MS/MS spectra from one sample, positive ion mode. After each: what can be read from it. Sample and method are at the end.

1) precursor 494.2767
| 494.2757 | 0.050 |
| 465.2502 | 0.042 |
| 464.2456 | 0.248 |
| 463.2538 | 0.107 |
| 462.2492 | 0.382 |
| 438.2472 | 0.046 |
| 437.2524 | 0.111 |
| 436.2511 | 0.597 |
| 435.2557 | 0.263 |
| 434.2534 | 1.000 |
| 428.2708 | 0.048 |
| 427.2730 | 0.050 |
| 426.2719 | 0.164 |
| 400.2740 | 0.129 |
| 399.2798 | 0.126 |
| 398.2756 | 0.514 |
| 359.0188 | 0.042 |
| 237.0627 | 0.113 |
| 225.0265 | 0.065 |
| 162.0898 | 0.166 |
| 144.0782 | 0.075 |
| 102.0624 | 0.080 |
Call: Mass differences fit CH4O to 462.2492, C2H4O2 to 434.2534. No confident formula. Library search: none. Eluted at 5.2 min.

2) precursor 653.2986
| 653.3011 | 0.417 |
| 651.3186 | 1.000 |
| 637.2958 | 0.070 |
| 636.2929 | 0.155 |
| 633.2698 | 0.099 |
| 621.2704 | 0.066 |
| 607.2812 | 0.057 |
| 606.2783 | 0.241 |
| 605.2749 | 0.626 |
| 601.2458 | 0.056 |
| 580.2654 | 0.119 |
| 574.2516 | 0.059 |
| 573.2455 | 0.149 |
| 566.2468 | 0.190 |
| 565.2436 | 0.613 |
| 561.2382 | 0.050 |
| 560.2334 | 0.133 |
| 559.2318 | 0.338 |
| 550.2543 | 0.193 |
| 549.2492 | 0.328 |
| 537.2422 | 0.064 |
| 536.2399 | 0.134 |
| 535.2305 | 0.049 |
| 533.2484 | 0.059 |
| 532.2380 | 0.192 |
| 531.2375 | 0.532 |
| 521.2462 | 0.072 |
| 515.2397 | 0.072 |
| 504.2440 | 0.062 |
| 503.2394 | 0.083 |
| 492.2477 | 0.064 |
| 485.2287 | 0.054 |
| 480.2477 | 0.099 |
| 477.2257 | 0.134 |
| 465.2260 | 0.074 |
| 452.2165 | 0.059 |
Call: Likely formula C37H40N4O7 ([M+H]+, ion C37H41N4O7+). A better scan would help confirm this. Eluted at 5.2 min.
Peak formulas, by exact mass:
- 653.3011 C37H41N4O7+ (precursor)
- 636.2929 C37H40N4O6+•
- 621.2704 C36H37N4O6+ loss of CH4O
- 605.2749 C36H37N4O5+ loss of CH4O2
- 601.2458 C36H33N4O5+ loss of CH8O2
- 573.2455 C32H35N3O7+•
- 565.2436 C33H33N4O5+ loss of C4H8O2
- 559.2318 C31H33N3O7+•
- 550.2543 C30H36N3O7+
- 549.2492 C33H33N4O4+
- 536.2399 C29H34N3O7+
- 504.2440 C36H30N3+
- 492.2477 C28H34N3O5+
- 485.2287 C26H33N2O7+
- 480.2477 C27H34N3O5+
- 452.2165 C25H30N3O5+

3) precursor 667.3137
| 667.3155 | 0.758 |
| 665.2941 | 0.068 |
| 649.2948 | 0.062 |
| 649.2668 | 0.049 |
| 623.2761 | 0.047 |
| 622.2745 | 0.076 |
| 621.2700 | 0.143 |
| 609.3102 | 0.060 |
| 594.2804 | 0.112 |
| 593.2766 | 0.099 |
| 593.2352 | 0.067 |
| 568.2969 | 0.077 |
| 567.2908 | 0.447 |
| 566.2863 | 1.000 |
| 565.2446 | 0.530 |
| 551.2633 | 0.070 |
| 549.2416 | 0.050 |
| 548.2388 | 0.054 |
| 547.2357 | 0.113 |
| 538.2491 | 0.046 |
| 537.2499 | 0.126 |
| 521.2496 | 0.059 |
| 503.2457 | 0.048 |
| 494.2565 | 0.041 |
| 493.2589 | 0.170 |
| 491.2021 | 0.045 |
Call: Best ion formula, uncertain: C38H43N4O7+. A better scan would help confirm this. Eluted at 5.2 min.

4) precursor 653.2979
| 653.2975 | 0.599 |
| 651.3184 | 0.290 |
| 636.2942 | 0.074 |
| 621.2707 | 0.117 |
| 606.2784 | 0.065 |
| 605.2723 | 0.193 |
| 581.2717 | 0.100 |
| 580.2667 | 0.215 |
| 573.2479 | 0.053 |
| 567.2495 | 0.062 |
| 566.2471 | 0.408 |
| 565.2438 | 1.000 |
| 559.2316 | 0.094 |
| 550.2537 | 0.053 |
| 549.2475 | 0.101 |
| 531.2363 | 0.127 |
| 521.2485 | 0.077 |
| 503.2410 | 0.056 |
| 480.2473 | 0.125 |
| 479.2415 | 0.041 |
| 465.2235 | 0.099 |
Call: Likely formula C37H40N4O7 ([M+H]+, ion C37H41N4O7+). Class: Tetrapyrroles and derivatives. A better scan would help confirm this. Eluted at 5.1 min.
Peak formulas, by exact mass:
- 653.2975 C37H41N4O7+ (precursor)
- 621.2707 C36H37N4O6+ loss of CH4O
- 580.2667 C34H36N4O5+•
- 573.2479 C35H33N4O4+ loss of C2H8O3
- 565.2438 C33H33N4O5+ loss of C4H8O2
- 550.2537 C30H36N3O7+

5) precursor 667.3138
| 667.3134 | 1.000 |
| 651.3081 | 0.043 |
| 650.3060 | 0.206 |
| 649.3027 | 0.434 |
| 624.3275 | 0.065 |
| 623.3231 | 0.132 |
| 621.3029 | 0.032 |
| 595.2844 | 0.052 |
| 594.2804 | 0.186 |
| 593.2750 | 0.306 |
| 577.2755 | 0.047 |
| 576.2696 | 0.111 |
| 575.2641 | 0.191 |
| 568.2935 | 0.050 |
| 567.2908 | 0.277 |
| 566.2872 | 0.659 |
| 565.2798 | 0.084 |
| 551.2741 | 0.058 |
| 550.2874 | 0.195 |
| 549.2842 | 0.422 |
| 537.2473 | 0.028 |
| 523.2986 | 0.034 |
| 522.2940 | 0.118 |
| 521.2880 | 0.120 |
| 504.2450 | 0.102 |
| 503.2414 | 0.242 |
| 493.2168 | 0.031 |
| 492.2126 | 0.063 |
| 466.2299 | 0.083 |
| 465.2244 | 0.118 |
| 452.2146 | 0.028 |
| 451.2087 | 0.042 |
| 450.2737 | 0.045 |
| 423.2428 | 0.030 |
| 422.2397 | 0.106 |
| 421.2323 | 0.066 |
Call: Likely formula C38H42N4O7 ([M+H]+, ion C38H43N4O7+). Eluted at 5.6 min.

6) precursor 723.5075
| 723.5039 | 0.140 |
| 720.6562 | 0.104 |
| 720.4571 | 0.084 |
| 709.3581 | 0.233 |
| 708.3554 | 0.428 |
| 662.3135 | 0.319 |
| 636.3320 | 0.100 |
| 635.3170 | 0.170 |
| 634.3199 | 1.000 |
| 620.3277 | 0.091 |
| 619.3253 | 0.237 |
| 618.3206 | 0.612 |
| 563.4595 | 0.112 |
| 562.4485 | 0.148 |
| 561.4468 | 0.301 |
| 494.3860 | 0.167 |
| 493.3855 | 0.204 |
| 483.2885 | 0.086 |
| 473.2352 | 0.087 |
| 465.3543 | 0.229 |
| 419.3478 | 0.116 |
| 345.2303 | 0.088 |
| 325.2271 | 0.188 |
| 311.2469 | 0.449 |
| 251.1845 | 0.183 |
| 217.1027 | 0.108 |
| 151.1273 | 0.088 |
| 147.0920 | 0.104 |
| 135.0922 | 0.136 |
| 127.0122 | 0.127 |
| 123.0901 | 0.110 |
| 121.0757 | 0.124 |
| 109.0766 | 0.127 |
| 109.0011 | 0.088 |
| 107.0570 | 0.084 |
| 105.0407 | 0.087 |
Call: Small ions: 147.0920 C9H11N2+, 135.0922 C8H11N2+, 121.0757 C7H9N2+, 109.0766 C6H9N2+. No confident formula. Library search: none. Eluted at 5.4 min.

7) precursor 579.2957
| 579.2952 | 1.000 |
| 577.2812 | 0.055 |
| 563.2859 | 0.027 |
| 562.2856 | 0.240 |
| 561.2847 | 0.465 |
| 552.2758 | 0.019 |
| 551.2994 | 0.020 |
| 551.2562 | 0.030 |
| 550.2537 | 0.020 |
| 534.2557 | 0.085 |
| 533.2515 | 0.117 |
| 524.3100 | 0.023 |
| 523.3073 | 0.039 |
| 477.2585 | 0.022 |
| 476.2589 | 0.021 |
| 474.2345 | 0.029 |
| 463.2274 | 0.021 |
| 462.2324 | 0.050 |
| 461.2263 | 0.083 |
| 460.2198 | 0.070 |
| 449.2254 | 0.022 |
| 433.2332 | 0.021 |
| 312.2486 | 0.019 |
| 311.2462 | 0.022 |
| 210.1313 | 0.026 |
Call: Mass differences fit H2O to 561.2847, C2H6O to 533.2515. No confident formula. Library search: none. Eluted at 5.3 min.

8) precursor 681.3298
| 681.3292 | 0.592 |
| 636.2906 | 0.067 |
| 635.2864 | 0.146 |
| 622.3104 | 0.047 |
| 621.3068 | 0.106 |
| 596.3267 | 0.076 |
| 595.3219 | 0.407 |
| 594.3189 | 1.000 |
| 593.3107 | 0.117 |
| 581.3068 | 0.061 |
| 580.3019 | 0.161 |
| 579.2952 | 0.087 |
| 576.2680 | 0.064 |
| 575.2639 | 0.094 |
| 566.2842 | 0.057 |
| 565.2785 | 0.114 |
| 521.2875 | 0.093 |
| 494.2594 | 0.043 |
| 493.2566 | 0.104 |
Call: Mass differences fit C2H6O to 635.2864, C2H4O2 to 621.3068. No confident formula. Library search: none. Eluted at 5.9 min.

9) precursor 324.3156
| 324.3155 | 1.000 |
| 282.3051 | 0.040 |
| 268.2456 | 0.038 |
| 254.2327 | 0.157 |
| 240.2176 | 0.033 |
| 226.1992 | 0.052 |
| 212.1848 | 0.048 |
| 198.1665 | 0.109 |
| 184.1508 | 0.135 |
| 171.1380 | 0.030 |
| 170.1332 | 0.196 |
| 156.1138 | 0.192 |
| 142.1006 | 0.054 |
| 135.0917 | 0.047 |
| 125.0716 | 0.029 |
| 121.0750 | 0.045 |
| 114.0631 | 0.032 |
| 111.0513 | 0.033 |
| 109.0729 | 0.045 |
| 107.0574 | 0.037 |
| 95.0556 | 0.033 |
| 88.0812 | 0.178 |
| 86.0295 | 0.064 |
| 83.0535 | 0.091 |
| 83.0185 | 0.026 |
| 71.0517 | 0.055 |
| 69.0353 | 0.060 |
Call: Mass differences fit C2H2O to 282.3051. No confident formula. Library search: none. Eluted at 5.1 min.

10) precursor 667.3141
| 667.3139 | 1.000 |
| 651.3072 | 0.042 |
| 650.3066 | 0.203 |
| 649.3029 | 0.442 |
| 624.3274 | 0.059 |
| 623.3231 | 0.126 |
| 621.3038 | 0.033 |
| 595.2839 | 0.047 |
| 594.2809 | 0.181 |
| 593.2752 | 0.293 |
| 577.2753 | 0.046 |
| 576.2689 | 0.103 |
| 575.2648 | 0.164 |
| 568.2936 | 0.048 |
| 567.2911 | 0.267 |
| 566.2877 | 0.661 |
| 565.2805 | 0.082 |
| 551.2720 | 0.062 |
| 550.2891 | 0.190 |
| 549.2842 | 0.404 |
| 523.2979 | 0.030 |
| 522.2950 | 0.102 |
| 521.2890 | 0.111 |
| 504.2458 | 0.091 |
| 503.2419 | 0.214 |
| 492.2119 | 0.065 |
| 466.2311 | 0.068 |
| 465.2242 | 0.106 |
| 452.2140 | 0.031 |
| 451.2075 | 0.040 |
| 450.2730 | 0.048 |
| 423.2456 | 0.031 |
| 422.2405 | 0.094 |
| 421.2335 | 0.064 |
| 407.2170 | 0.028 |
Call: Likely formula C38H42N4O7 ([M+H]+, ion C38H43N4O7+). Eluted at 5.6 min.

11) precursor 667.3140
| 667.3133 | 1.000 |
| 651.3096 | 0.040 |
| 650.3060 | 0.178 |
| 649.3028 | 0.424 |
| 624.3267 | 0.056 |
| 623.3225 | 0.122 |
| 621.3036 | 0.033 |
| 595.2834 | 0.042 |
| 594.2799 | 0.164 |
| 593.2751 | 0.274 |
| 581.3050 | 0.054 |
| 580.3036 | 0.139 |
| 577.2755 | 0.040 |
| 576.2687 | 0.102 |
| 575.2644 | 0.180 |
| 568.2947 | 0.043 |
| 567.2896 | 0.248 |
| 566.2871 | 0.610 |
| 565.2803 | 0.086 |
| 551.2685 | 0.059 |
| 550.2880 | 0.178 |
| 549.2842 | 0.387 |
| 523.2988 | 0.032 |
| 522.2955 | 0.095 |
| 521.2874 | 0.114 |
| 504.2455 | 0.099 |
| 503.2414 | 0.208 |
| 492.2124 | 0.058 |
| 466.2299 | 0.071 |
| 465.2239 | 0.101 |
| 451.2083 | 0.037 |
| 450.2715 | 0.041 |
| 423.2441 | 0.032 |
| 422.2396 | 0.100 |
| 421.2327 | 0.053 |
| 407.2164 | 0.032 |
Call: Likely formula C38H42N4O7 ([M+H]+, ion C38H43N4O7+). Eluted at 5.6 min.

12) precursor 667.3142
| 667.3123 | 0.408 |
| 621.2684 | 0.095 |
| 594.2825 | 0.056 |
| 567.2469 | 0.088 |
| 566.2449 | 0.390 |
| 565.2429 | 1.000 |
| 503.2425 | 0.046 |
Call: Best ion formula, uncertain: C38H43N4O7+. A better scan would help confirm this. Eluted at 5.3 min.
Peak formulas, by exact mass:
- 667.3123 C38H43N4O7+ (precursor)
- 621.2684 C36H37N4O6+ loss of C2H6O
- 565.2429 C33H33N4O5+

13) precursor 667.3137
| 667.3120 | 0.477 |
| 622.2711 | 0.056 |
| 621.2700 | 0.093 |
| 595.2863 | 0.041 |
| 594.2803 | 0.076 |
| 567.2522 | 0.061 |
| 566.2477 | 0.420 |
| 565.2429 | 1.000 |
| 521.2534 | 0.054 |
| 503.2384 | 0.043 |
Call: Best ion formula, uncertain: C38H43N4O7+. A better scan would help confirm this. Eluted at 5.3 min.
Peak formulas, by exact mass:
- 621.2700 C36H37N4O6+ loss of C2H6O
- 565.2429 C33H33N4O5+

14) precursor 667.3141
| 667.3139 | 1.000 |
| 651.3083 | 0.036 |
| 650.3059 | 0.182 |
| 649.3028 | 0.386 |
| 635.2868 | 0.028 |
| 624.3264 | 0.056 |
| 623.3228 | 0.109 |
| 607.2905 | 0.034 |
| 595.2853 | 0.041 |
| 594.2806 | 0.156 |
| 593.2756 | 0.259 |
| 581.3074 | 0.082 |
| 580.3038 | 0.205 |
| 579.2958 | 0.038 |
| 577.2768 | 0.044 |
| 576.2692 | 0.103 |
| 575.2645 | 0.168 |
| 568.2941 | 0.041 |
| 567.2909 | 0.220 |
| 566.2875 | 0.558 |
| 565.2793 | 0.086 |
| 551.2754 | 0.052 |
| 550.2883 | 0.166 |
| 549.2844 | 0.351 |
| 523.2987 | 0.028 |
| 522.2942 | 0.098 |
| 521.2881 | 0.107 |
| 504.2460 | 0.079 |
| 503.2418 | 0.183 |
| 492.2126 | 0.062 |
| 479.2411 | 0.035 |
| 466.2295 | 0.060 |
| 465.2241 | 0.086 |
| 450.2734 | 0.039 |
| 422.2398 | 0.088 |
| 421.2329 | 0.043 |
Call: Likely formula C38H42N4O7 ([M+H]+, ion C38H43N4O7+). Eluted at 5.7 min.
Possible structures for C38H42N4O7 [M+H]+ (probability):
- C=Cc1c(C)c2cc3nc(c4c5nc(cc6[nH]c(cc1[nH]2)c(C)c6CC)C(C)=C5C(=O)OC4(O)C(=O)OCC)C(CCC(=O)OCC)C3C, p=0.44
- COC(=O)CCC1=C(C)C2=NC1=CC1=NC(=Cc3[nH]c(c(=C(C)O)c3C)=CC3=NC(=C2)C(CCC(=O)OC)=C3C)C(C)=C1CCC(=O)OC, p=0.06
- CCOC(=O)CC(O)=c1c(C)c2[nH]c1=CC1=NC(=CC3=NC(=CC4=NC(=C2)C(C)=C4CCC(=O)OC)C(CCC(=O)OC)=C3C)C(C)=C1C, p=0.04
- not listed, p=0.46
Peak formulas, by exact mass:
- 667.3139 C38H43N4O7+ (precursor)
- 649.3028 C38H41N4O6+ loss of H2O
- 635.2868 C37H39N4O6+ loss of CH4O
- 623.3228 C37H43N4O5+ loss of CO2
- 607.2905 C36H39N4O5+ loss of C2H4O2
- 593.2756 C35H37N4O5+ loss of C3H6O2
- 579.2958 C35H39N4O4+ loss of C3H4O3
- 576.2692 C32H38N3O7+ loss of C6H5N
- 575.2645 C35H35N4O4+ loss of C3H8O3
- 565.2793 C34H37N4O4+
- 551.2754 C31H39N2O7+
- 503.2418 C31H35O6+
- 492.2126 C27H30N3O6+
- 466.2295 C35H30O+•
- 465.2241 C26H31N3O5+•
- 450.2734 C27H36N3O3+
- 422.2398 C22H34N2O6+•
- 421.2329 C22H33N2O6+

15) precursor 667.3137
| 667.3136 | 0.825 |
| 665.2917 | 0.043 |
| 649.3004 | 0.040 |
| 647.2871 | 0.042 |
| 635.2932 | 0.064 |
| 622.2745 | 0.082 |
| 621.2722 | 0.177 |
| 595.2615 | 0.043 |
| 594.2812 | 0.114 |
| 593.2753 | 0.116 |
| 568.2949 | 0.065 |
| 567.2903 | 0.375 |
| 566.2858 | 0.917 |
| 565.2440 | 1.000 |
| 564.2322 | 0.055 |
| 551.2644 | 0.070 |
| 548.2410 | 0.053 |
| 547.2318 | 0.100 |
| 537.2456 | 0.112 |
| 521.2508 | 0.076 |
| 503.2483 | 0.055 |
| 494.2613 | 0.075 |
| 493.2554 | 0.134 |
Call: Best ion formula, uncertain: C38H43N4O7+. A better scan would help confirm this. Eluted at 5.2 min.

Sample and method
Sample origin: Moorena bouillonii
Instrument: impact HD
Study design: Crude extracts of field-collected -cultured Moorena bouillonii and related Lyngbya cyanobacteria from many tropical sites were profiled by LC-MS/MS for molecular networking. Samples include QC and analysis blanks; sites include shrimp-associated and non-associated collections.
Extract: dichloromethane-methanol (2:1)
Setting: Papua New Guinea
Latitude and longitude as deposited: 5.43 S, 150.10 E
Shrimp association: shrimp
Material: cyanobacterial biomass
Study: Moorena bouillonii extracts
